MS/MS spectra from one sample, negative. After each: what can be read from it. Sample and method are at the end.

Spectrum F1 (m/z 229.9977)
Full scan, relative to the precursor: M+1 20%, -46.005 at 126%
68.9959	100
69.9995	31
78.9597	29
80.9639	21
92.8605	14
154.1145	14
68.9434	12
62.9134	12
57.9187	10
Ion formula probably C4H3F6O4-. The selected precursor is its M+1 isotope peak. Retention time: 878 s. Collision energy 53.

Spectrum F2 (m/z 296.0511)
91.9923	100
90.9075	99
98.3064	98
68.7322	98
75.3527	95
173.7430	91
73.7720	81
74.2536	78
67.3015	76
Ion formula probably C7H16NNaO8P-. This ion alone may not settle the call. Some main peaks are unassigned, so the spectrum may be mixed. Retention time: 881 s. Collision energy 53.

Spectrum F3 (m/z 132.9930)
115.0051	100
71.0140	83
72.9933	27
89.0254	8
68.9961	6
Low-mass fragments fit 71.0140 C3H3O2-. The spectrum may be mixed. Retention time: 881 s. Collision energy 53.

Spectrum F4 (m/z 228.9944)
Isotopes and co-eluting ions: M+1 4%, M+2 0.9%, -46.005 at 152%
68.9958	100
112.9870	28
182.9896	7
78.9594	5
Ion formula probably C4H3F6O4-. Retention time: 884 s. Collision energy 53.

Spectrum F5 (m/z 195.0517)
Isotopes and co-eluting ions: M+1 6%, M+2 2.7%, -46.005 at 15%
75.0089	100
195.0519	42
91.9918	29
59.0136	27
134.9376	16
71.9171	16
Ion formula probably C6H11O7-. This scan alone may not settle the call. Retention time: 884 s. Collision energy 53.

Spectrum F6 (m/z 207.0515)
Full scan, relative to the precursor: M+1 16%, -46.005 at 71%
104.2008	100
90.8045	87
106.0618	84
Ion formula C7H11O7-; adduct and structure open. This scan alone may not settle the call. Some main peaks are unassigned, so the spectrum may be mixed. Retention time: 884 s. Collision energy 53.

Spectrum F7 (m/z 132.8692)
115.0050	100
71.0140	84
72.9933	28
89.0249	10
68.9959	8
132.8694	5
Not annotated. The spectrum may be mixed. Retention time: 884 s. Collision energy 53.

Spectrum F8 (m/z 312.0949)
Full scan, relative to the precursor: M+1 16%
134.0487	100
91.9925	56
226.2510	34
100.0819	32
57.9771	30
[M+HCOO]- of C10H13N5O4; a weak lead is Adenosine, Nc1ncnc2c1ncn2C1OC(CO)C(O)C1O or something close to it. Some main peaks are unassigned, so the spectrum may be mixed. Retention time: 891 s. Collision energy 53.

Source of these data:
Mass spectrometer: Thermo Q Exactive Orbitrap
Preparation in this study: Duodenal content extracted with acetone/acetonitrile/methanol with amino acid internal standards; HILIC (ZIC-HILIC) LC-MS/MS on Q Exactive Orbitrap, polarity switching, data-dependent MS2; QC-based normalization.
Run type: pooled QC
Sample metadata: sample source: Quality Control; treatment group: Quality Control; material: Duodenum; chromatography: HILIC; Merck SeQuant ZIC-HILIC (150 x 2.1 mm, 5 µm)
Dataset: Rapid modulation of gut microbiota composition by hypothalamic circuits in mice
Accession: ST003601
